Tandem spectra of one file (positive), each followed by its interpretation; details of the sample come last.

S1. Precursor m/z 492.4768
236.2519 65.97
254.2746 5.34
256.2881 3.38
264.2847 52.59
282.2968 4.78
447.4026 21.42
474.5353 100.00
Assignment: Composition C32H62NO2+; not identified further. A better scan would help confirm this. Some main peaks are unassigned, so the spectrum may be mixed. tR 3179 s.

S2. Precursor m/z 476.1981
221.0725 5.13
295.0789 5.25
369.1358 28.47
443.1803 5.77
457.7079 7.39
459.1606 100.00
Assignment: Likely siloxane background ion. A better scan would help confirm this. tR 3373 s.

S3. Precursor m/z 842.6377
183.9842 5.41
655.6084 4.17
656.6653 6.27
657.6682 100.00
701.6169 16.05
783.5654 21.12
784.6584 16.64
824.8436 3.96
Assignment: Mass differences fit C3H9N to 783.5654, C2H8NO4P to 701.6169. No confident formula. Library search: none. tR 3379 s.

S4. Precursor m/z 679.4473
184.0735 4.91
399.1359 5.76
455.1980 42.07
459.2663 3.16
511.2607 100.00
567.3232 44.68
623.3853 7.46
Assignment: C42H64O5P+; most likely C42H63O5P as [M+H]+. No structure assigned. Likely class: Organic phosphoric acids and derivatives. tR 3380 s.
Peak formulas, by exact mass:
399.1359 C22H24O5P+
455.1980 C26H32O5P+
511.2607 C30H40O5P+
567.3232 C34H48O5P+
623.3853 C38H56O5P+ loss of C4H8

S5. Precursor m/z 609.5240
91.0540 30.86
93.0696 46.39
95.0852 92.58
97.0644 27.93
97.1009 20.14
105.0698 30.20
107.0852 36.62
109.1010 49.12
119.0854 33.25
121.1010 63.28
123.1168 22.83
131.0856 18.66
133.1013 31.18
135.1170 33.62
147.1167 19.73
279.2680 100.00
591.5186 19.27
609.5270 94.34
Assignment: Ion formula probably C41H69O3+. This ion alone may not settle the call. tR 3402 s.
Peak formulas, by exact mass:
91.0540 C7H7+
93.0696 C7H9+
95.0852 C7H11+
97.0644 C6H9O+
97.1009 C7H13+
105.0698 C8H9+
107.0852 C8H11+
109.1010 C8H13+
119.0854 C9H11+
121.1010 C9H13+
123.1168 C9H15+
131.0856 C10H11+
133.1013 C10H13+
135.1170 C10H15+
147.1167 C11H15+
279.2680 C19H35O+
609.5270 C41H69O3+ precursor

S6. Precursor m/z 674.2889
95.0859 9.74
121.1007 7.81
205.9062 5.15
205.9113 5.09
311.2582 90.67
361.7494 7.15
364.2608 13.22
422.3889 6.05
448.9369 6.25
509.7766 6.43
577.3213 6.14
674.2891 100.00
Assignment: Small ions: 121.1007 C9H13+, 95.0859 C7H11+. No confident formula. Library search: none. tR 3416 s.

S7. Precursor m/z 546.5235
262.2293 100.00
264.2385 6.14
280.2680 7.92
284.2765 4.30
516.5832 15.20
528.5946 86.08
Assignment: Ion formula probably C36H68NO2+. Some main peaks are unassigned, so the spectrum may be mixed. tR 3430 s.

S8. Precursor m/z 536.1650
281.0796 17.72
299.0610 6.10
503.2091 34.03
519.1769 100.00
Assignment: Likely siloxane background ion. A better scan would help confirm this. tR 3432 s.

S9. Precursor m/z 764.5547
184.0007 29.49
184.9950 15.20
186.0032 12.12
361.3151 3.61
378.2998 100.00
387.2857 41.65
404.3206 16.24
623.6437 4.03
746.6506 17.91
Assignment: Ion formula probably C42H80NNaO7P+. This ion alone may not settle the call. tR 3490 s.
Peak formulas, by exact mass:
378.2998 C23H40NO3+
387.2857 C23H40NaO3+

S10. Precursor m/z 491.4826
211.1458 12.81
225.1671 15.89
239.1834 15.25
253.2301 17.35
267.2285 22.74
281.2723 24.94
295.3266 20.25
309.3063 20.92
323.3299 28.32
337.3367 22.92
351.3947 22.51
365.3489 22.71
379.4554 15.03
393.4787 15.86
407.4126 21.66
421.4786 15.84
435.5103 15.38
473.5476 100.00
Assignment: Ion formula probably C33H63O2+. A better scan would help confirm this. Some main peaks are unassigned, so the spectrum may be mixed. tR 3499 s.

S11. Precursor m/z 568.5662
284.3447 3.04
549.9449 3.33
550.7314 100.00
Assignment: Ion formula probably C36H74NO3+. Some main peaks are unassigned, so the spectrum may be mixed. tR 3626 s.

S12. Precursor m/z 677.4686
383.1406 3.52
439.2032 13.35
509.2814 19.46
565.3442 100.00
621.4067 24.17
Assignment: Ion formula probably C43H66O4P+. tR 3735 s.
Peak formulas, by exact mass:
439.2032 C26H32O4P+
509.2814 C31H42O4P+
565.3442 C35H50O4P+
621.4067 C39H58O4P+ loss of C4H8

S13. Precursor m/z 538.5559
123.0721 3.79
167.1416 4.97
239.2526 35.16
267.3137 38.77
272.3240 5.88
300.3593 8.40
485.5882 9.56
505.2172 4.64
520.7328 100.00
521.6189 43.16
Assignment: Composition C35H72NO2+; not identified further. A better scan would help confirm this. Some main peaks are unassigned, so the spectrum may be mixed. tR 3753 s.

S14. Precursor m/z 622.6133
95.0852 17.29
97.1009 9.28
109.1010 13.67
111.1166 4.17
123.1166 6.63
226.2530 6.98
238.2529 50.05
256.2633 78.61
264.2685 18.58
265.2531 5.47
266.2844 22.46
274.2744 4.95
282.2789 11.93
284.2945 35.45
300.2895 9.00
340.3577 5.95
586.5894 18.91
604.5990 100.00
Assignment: Composition C40H80NO3+; not identified further. tR 3782 s.
Peak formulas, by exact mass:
95.0852 C7H11+
97.1009 C7H13+
109.1010 C8H13+
111.1166 C8H15+
123.1166 C9H15+
226.2530 C15H32N+
238.2529 C16H32N+
256.2633 C16H34NO+
264.2685 C18H34N+
265.2531 C18H33O+
266.2844 C18H36N+
274.2744 C16H36NO2+
282.2789 C18H36NO+
284.2945 C18H38NO+
300.2895 C18H38NO2+
340.3577 C22H46NO+
586.5894 C40H76NO+ loss of 2 H2O

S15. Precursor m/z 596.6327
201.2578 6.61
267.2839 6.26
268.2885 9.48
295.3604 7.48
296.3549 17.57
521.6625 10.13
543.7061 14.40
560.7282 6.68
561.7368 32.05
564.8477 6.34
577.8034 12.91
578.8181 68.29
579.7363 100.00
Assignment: Likely inorganic or metal-containing ion. tR 3924 s.

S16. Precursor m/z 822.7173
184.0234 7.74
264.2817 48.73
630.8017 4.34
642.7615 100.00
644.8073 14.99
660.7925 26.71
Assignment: Composition C50H96NO7+; not identified further. A better scan would help confirm this. Some main peaks are unassigned, so the spectrum may be mixed. tR 3938 s.

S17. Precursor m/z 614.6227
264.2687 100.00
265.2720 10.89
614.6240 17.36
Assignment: Tentatively the lipid Cer 42:1;O2 (C42H83NO3, [M+H-2H2O]+). tR 3955 s.
Peak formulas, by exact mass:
264.2687 C18H34N+
614.6240 C42H80NO+ precursor

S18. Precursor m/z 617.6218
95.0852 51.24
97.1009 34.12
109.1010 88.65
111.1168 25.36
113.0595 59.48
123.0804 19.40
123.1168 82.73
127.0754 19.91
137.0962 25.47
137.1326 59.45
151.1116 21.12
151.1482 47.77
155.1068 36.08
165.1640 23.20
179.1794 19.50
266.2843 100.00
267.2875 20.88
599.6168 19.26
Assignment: Small ions: 165.1640 C12H21+, 155.1068 C9H15O2+, 151.1482 C11H19+, 151.1116 C10H15O+, 137.1326 C10H17+, 137.0962 C9H13O+, 127.0754 C7H11O2+, 123.1168 C9H15+, 123.0804 C8H11O+, 113.0595 C6H9O2+, 111.1168 C8H15+, 109.1010 C8H13+, 97.1009 C7H13+, 95.0852 C7H11+. No confident formula. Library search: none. tR 3985 s.

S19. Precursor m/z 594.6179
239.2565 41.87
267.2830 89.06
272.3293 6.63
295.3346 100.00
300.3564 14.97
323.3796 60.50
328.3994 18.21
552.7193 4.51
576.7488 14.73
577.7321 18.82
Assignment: Ion formula probably C39H80NO2+. Some main peaks are unassigned, so the spectrum may be mixed. tR 4043 s.

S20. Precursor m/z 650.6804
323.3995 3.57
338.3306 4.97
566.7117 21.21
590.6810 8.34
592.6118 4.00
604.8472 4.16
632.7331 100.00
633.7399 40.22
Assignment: Likely inorganic or metal-containing ion. tR 4053 s.

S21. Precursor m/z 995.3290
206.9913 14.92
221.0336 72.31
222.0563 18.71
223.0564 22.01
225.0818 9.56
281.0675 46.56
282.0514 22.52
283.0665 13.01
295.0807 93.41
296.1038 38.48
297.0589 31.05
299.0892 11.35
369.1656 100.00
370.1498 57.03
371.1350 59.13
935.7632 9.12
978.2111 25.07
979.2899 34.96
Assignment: Likely siloxane background ion. A better scan would help confirm this. tR 4106 s.

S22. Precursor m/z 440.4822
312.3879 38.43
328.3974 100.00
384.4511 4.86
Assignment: Ion formula probably C29H62NO+. Some main peaks are unassigned, so the spectrum may be mixed. tR 4135 s.

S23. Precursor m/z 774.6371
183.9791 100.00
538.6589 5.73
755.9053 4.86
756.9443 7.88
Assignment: Ion formula probably C44H89NO7P+. tR 4140 s.

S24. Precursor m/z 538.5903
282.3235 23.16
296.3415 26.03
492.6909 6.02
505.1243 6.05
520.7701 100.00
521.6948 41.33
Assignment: Likely inorganic or metal-containing ion. tR 4174 s.

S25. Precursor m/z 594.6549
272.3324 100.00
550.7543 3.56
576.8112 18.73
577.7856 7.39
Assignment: Composition C40H84NO+; not identified further. A better scan would help confirm this. tR 4406 s.

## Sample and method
Species: Homo sapiens
Acquired on: LTQ Orbitrap Velos
Time: 0 h
Treatment: icMERS-CoV infection
Material: primary lung fibroblasts
Method: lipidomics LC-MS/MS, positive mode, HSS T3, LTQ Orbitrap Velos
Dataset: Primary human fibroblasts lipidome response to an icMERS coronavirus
